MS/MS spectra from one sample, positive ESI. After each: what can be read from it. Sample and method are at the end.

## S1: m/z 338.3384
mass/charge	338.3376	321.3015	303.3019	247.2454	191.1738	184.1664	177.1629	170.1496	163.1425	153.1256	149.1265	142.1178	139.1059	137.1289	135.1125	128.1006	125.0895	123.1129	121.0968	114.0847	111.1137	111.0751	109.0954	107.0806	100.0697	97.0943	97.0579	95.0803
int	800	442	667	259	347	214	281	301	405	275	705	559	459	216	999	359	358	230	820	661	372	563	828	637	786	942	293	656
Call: Ion formula probably C22H44NO+. This scan alone may not settle the call. Some main peaks are unassigned, so the spectrum may be mixed. Retention 8.2 min.

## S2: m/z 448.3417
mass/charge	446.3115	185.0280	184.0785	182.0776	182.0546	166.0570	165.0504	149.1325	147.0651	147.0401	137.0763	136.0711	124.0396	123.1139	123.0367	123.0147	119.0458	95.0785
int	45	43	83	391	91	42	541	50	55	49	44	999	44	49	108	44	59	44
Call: Composition C27H46NO4+; not identified further. Class: Carboxylic acids and derivatives. This scan alone may not settle the call. Confidence 0.96. Retention 7.3 min.
Annotated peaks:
  182.0776 = C9H12NO3+
  149.1325 = C11H17+
  147.0651 = C6H11O4+
  123.1139 = C9H15+

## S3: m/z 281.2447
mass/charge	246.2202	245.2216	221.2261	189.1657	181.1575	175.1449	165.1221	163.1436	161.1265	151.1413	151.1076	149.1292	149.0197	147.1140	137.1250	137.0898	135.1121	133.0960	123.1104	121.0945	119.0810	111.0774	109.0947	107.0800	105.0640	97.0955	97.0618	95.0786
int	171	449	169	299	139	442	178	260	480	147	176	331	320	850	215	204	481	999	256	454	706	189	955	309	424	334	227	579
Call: Ion formula probably C18H33O2+. This scan alone may not settle the call. Some main peaks are unassigned, so the spectrum may be mixed. Retention 7.2 min.

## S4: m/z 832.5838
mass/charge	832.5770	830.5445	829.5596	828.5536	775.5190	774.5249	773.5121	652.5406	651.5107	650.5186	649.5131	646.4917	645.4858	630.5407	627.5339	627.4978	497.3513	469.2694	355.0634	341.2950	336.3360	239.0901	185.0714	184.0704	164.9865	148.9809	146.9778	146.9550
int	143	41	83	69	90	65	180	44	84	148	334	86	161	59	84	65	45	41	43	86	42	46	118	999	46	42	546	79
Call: Ion formula probably C46H84NNaO8P+. Confidence 0.61. Retention 7.6 min.
Annotated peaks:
  832.5770 = C46H84NNaO8P+ precursor
  775.5190 = C43H77NaO8P+
  774.5249 = C43H78NNaO7P+
  239.0901 = C12H15O5+

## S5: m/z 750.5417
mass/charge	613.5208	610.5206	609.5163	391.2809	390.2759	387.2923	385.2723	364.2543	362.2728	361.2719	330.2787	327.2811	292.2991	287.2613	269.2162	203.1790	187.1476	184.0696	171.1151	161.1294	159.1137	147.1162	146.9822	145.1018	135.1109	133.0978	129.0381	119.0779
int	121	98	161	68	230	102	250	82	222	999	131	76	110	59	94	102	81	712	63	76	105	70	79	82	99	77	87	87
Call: Ion formula probably C43H77NO7P+. This scan alone may not settle the call. Confidence 0.70. Retention 7.9 min.
Annotated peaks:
  610.5206 = C37H73NO3P+
  385.2723 = C25H37O3+
  364.2543 = C18H39NO4P+
  361.2719 = C23H37O3+
  330.2787 = C22H36NO+
  292.2991 = C20H38N+
  203.1790 = C15H23+
  187.1476 = C14H19+
  184.0696 = C5H15NO4P+
  171.1151 = C13H15+
  161.1294 = C12H17+
  159.1137 = C12H15+
  147.1162 = C11H15+
  146.9822 = C4H4O4P+

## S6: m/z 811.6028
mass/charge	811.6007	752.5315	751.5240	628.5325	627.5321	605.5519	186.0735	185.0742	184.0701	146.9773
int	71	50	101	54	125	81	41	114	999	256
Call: Tentatively the lipid PC 38:4 (C46H84NO8P, [M+H]+). What was isolated is the M+1 isotope of that ion. Confidence 0.70. Retention 8.0 min.

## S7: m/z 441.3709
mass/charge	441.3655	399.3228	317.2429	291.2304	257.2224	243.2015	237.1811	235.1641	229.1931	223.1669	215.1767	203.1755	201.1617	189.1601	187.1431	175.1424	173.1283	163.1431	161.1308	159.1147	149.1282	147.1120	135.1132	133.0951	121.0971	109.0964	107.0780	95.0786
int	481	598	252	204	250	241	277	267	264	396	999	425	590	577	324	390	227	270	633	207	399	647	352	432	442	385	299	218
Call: Composition C30H49O2+; not identified further. Retention 7.7 min.

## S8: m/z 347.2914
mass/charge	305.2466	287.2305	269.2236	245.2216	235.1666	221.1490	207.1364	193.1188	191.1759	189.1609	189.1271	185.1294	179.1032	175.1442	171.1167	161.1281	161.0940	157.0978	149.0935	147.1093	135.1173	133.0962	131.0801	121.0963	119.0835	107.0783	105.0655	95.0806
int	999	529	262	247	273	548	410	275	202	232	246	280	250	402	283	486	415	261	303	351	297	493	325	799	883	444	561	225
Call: Tentatively the lipid FA 20:4 ester of isopropanol (C23H38O2, [M+H]+). This scan alone may not settle the call. Confidence 0.70. Retention 8.3 min.
Annotated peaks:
  305.2466 = C20H33O2+
  269.2236 = C20H29+
  245.2216 = C18H29+
  235.1666 = C15H23O2+
  221.1490 = C14H21O2+
  207.1364 = C13H19O2+
  193.1188 = C12H17O2+
  191.1759 = C14H23+
  189.1609 = C14H21+
  189.1271 = C13H17O+
  185.1294 = C14H17+
  179.1032 = C11H15O2+
  171.1167 = C13H15+
  161.0940 = C11H13O+
  157.0978 = C12H13+
  149.0935 = C10H13O+
  135.1173 = C10H15+
  119.0835 = C9H11+

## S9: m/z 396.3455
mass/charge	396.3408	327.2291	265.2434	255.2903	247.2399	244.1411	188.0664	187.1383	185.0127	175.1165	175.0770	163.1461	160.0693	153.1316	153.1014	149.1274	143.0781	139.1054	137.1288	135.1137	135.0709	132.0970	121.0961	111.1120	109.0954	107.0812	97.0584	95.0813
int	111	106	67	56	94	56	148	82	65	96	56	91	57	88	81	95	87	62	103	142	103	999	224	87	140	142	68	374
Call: Ion formula probably C24H46NO3+. Some main peaks are unassigned, so the spectrum may be mixed. Retention 7.6 min.

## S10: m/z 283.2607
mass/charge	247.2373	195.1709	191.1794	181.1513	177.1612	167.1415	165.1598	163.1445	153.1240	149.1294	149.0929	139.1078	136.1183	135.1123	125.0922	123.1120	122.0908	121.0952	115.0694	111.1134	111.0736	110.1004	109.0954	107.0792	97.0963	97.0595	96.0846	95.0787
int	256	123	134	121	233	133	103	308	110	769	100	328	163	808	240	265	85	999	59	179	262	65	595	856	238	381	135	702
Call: Ion formula probably C18H35O2+. This scan alone may not settle the call. Some main peaks are unassigned, so the spectrum may be mixed. Retention 7.6 min.

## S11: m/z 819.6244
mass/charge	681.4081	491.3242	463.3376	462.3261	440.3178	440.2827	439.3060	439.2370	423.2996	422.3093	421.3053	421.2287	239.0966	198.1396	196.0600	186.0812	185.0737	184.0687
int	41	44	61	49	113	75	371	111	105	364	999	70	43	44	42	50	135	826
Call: Ion formula probably C54H84NaO4+. Confidence 0.59. Retention 7.4 min.
Annotated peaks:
  491.3242 = C34H44NaO+

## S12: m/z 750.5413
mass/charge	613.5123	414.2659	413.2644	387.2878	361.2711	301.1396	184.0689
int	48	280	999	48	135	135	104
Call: Ion formula probably C43H77NO7P+. Class: Glycerophospholipids. Confidence 0.79. Retention 8.2 min.
Annotated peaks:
  613.5123 = C40H69O4+
  387.2878 = C25H39O3+
  361.2711 = C23H37O3+

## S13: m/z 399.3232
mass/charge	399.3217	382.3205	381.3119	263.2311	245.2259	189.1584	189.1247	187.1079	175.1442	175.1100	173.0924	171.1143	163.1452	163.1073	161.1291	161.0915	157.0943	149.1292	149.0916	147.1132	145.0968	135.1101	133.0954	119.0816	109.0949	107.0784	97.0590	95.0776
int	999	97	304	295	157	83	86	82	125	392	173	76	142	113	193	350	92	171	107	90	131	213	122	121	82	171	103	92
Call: Composition C27H43O2+; not identified further. This scan alone may not settle the call. Retention 7.3 min.

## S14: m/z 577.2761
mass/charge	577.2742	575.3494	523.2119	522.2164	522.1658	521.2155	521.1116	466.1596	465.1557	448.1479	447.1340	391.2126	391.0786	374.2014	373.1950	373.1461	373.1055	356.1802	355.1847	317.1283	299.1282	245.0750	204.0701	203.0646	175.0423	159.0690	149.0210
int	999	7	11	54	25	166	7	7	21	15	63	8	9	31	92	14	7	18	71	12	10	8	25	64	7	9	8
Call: Likely formula C32H42O8 ([M+Na]+, ion C32H42NaO8+). Confidence 0.90. Retention 7.6 min.
Annotated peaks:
  577.2742 = C32H42NaO8+ precursor
  447.1340 = C24H24NaO7+
  391.0786 = C20H16NaO7+
  299.1282 = C18H19O4+
  245.0750 = C12H14NaO4+
  203.0646 = C10H12NaO3+

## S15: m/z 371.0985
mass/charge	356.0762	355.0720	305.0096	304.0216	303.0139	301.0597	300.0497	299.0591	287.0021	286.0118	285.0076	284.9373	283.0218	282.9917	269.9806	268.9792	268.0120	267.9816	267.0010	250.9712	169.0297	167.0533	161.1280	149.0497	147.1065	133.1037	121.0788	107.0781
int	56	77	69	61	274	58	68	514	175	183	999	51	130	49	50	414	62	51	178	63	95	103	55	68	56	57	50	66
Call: Likely siloxane background ion. Confidence 0.95. Retention 7.6 min.

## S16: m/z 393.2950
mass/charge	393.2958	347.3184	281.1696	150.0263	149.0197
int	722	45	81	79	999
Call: Likely formula C22H42O4 ([M+Na]+, ion C22H42NaO4+). Confidence 0.81. Retention 8.1 min.
Ranked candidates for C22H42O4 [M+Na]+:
  Dioctyl adipate, CCCCCCCCOC(=O)CCCCC(=O)OCCCCCCCC: 22%
  something else: 78%
Annotated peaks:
  393.2958 = C22H42NaO4+ precursor
  281.1696 = C14H26NaO4+

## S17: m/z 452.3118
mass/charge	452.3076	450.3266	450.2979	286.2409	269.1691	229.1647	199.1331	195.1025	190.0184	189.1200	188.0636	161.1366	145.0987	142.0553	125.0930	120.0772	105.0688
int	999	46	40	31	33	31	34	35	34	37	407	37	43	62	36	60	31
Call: Composition C27H43NNaO3+; not identified further. This ion alone may not settle the call. Retention 7.5 min.

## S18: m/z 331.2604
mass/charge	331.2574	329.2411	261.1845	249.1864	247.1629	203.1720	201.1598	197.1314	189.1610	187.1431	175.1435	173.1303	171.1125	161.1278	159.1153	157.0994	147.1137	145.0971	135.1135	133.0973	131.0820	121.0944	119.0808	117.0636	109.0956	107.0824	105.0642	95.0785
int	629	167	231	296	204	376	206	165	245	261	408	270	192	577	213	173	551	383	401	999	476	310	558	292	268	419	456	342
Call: Ion formula probably C22H35O2+. This scan alone may not settle the call. Some main peaks are unassigned, so the spectrum may be mixed. Retention 7.3 min.

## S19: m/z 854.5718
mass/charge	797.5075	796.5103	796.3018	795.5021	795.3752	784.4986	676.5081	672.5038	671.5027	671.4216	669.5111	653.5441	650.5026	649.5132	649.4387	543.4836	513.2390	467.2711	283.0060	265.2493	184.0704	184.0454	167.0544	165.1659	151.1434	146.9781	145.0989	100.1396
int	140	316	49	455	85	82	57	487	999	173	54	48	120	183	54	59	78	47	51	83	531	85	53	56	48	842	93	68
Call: Composition C48H82NNaO8P+; not identified further. Class: Glycerophospholipids. Confidence 0.91. Retention 8.3 min.

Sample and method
Source given for the study: animalia
Mass spectrometer: maXis
Preparation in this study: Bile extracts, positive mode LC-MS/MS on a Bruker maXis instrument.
Method: positive mode LC-MS/MS, maXis
Material: bile
Dataset: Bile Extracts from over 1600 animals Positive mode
